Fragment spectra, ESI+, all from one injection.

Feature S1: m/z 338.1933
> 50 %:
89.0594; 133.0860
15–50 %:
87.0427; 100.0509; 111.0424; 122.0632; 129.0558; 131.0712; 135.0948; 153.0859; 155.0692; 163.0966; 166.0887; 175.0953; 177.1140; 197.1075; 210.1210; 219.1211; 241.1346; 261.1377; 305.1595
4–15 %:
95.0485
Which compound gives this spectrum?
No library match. Formula: undetermined. Low-mass fragments fit 89.0594 C4H9O2+, 87.0427 C4H7O2+. Commonly read as 89.0594 (polyethylene glycol unit), though other structures fit. Elutes at 3.1 min.

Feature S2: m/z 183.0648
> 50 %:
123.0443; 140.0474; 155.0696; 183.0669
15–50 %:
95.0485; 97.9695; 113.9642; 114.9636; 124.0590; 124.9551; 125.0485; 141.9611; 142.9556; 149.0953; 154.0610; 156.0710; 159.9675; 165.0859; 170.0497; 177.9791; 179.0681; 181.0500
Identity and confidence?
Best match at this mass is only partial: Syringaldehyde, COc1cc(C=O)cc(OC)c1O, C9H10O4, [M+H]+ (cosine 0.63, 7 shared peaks). Candidate ion formulas, none certain: C9H11O4+, score 0.71. If right, neutral C9H10O4, [M+H]+. If C9H11O4+: fragment formulas: 155.0696 C8H11O3+, 123.0443 C7H7O2+, 95.0485 C6H7O+. Neutral losses: CO to 155.0696, C2H4O2 to 123.0443. Elutes at 2.7 min.

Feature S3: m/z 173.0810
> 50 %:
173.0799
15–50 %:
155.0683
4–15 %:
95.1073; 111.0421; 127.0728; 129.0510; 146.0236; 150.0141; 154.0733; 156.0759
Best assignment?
Best ion formula, uncertain: C8H13O4+. Possibly formed in the source. Elutes at 2.9 min.

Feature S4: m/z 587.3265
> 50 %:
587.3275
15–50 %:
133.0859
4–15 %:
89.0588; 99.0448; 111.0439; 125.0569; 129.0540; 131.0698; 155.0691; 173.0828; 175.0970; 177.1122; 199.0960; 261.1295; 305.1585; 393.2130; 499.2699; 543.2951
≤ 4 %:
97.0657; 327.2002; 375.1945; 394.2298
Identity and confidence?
Fragments: 305.1585 C14H25O7+, 177.1122 C8H17O4+, 133.0859 C6H13O3+. Best ion formula, uncertain: C26H51O14+. Elutes at 2.9 min.

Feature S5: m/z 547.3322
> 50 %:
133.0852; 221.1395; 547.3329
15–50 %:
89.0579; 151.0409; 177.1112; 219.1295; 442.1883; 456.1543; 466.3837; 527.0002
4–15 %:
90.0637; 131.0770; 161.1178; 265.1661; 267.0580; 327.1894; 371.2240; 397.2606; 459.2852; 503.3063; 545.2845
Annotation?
Likely dodecaethylene glycol, OCCOCCOCCOCCOCCOCCOCCOCCOCCOCCOCCOCCO (C24H50O13, [M+H]+). Elutes at 2.9 min.

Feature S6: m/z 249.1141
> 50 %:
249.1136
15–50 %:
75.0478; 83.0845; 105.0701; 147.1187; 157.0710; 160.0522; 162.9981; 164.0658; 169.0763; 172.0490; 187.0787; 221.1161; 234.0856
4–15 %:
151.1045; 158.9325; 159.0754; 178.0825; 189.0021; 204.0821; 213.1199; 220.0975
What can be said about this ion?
The ion is C14H17O4+. A better scan would help confirm this. Much of the strong signal is not assigned to this ion. Elutes at 2.8 min.

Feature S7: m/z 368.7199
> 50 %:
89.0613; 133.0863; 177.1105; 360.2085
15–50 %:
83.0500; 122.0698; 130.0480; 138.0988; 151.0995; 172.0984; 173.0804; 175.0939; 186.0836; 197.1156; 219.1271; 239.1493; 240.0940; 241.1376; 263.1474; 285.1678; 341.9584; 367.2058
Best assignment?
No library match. Formula: undetermined. Low-mass fragments fit 83.0500 C5H7O+. Elutes at 3.2 min.

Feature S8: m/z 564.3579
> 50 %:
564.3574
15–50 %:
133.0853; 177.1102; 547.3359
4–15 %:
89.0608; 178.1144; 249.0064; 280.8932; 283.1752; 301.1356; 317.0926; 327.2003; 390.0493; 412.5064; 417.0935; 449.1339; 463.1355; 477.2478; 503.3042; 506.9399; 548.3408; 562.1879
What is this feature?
Peaks explained: 547.3359 C24H51O13+, 327.2003 C14H31O8+, 133.0853 C6H13O3+, 89.0608 C4H9O2+. Best ion formula, uncertain: C24H54NO13+. Elutes at 3.0 min.

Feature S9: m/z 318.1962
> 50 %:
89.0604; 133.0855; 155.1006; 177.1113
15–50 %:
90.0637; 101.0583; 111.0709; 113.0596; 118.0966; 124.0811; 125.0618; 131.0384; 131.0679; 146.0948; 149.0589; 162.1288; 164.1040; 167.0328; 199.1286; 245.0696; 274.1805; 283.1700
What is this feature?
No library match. Formula: undetermined. Low-mass fragments fit 118.0966 C4H12N3O+, 89.0604 C4H9O2+. Commonly read as 89.0604 (polyethylene glycol unit), though other structures fit. Elutes at 3.1 min.

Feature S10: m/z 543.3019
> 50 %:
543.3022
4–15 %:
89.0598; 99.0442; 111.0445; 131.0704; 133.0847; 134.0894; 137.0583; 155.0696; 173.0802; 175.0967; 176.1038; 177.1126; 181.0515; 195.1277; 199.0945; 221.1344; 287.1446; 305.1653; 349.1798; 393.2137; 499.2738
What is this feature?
Ion C24H47O13+, likely [M+H]+ of C24H46O13; structure open. A better scan would help confirm this. Elutes at 2.8 min.

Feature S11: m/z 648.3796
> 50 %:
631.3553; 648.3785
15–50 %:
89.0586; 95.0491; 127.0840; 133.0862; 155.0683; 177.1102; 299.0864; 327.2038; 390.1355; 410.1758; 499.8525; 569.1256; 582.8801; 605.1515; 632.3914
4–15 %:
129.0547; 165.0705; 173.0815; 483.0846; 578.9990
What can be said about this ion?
Best ion formula, uncertain: C28H58NO15+. This spectrum alone may not be enough to confirm it. Elutes at 2.9 min.

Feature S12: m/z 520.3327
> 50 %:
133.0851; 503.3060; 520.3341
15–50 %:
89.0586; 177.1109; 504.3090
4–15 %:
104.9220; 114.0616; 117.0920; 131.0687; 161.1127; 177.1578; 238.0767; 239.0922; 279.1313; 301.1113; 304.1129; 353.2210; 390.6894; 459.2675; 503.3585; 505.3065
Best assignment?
Fragment formulas: 503.3060 C22H47O12+, 177.1109 C8H17O4+, 133.0851 C6H13O3+, 131.0687 C6H11O3+, 117.0920 C6H13O2+, 89.0586 C4H9O2+. Likely undecaethylene glycol, OCCOCCOCCOCCOCCOCCOCCOCCOCCOCCOCCO (C22H46O12, [M+NH4]+). Elutes at 2.9 min.
Candidates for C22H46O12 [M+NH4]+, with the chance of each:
undecaethylene glycol, OCCOCCOCCOCCOCCOCCOCCOCCOCCOCCOCCO 0.81
not listed 0.19

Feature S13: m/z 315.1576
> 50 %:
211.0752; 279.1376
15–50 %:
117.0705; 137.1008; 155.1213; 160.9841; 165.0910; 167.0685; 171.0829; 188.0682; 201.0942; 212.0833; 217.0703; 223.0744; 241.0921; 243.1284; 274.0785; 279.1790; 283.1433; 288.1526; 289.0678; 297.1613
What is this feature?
Best ion formula, uncertain: C19H23O4+. Much of the strong signal is not assigned to this ion. Elutes at 2.8 min.

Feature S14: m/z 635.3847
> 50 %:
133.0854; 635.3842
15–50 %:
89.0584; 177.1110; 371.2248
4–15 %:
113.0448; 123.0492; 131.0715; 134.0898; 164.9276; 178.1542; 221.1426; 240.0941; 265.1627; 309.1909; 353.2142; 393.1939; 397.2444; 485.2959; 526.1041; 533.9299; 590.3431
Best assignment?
Likely HO-PEG14-OH, OCCOCCOCCOCCOCCOCCOCCOCCOCCOCCOCCOCCOCCOCCO (C28H58O15, [M+H]+). Elutes at 3.1 min.
Candidates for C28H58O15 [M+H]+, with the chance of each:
HO-PEG14-OH, OCCOCCOCCOCCOCCOCCOCCOCCOCCOCCOCCOCCOCCOCCO 0.83
not listed 0.17

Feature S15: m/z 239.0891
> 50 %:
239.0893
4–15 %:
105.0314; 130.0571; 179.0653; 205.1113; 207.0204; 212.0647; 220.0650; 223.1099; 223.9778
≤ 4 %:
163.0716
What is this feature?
Best ion formula, uncertain: C10H16NaO5+. This ion alone may not settle the call. Elutes at 3.0 min.

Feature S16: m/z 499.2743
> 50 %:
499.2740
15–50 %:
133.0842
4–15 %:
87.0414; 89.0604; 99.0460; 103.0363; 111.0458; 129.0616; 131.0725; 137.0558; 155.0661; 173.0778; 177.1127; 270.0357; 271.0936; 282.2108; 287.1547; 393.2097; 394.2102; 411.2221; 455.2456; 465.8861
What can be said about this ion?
Best ion formula, uncertain: C22H43O12+. This ion alone may not settle the call. Elutes at 2.7 min.

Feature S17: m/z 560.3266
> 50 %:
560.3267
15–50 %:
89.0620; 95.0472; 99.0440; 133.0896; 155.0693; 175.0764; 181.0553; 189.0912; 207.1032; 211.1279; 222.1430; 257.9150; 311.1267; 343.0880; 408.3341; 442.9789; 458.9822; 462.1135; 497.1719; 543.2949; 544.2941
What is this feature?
The ion is C24H50NO13+. A better scan would help confirm this. Elutes at 2.8 min.

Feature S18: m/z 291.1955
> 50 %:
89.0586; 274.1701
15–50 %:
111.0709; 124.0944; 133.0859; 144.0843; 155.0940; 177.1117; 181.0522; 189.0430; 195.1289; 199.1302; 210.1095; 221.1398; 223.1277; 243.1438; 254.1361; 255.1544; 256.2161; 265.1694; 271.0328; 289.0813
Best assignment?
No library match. Formula: undetermined. Neutral losses: NH3 to 274.1701. Low-mass fragments fit 89.0586 C4H9O2+. Commonly read as 89.0586 (polyethylene glycol unit), though other structures fit. Elutes at 2.9 min.

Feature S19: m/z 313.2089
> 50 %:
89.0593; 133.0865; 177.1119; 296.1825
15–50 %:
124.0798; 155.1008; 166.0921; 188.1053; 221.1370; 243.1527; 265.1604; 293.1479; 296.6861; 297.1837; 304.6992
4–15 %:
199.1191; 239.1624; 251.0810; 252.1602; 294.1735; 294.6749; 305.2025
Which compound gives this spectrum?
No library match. Candidate ion formulas, none certain: C14H30N2NaO4+, score 0.13. Neutral losses: NH3 to 296.1825. Low-mass fragments fit 89.0593 C4H9O2+. Commonly read as 89.0593 (polyethylene glycol unit), though other structures fit. Elutes at 3.0 min.

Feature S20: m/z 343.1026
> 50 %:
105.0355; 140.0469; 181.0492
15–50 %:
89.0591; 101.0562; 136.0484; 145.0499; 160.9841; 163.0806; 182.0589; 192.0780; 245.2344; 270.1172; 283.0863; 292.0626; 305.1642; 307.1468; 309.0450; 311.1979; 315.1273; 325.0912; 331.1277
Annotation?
Best ion formula, uncertain: C15H19O9+. A better scan would help confirm this. Much of the strong signal is not assigned to this ion. Elutes at 3.0 min.

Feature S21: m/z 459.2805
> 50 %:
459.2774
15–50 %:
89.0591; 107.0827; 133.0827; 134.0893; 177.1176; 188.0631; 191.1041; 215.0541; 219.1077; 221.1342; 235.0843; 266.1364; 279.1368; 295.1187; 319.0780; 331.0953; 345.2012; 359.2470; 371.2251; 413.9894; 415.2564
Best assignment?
The ion is C20H43O11+. A better scan would help confirm this. Elutes at 2.8 min.

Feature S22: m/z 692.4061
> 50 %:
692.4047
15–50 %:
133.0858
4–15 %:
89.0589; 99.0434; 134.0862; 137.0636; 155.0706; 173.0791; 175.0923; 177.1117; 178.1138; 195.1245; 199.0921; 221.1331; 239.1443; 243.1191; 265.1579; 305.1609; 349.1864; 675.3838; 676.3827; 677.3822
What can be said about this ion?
Assigned ions: 675.3838 C30H59O16+, 177.1117 C8H17O4+, 155.0706 C8H11O3+, 133.0858 C6H13O3+, 99.0434 C5H7O2+, 89.0589 C4H9O2+. Ion C30H62NO16+, likely [M+NH4]+ of C30H58O16; structure open. Elutes at 3.1 min.
Candidates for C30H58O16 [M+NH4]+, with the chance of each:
OCCOCCOCCOCCOCCOCCOC1COC2C(OCCOCCOCCOCCOCCOCCO)COC12 (in silico) 0.08
O=C(O)CCCCC(=O)OCCOCCOCCOCCOCCOCCOCCOCCOCCOCCOCCOCCO 0.04
O=C(CCCCC(=O)OCCOCCOCCOCCOCCOCCO)OCCOCCOCCOCCOCCOCCO (in silico) 0.03
not listed 0.85

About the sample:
Organism or sample type: Homo sapiens
Mass spectrometer: maXis
Study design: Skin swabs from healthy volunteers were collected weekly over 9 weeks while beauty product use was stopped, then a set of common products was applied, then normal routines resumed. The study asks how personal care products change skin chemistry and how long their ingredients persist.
Sample metadata: clinical group: healthy; method: C18 positive ESI, maXis Q-TOF; treatment: personal products resumed; material: skin swab, Armpit; time: week 8
Data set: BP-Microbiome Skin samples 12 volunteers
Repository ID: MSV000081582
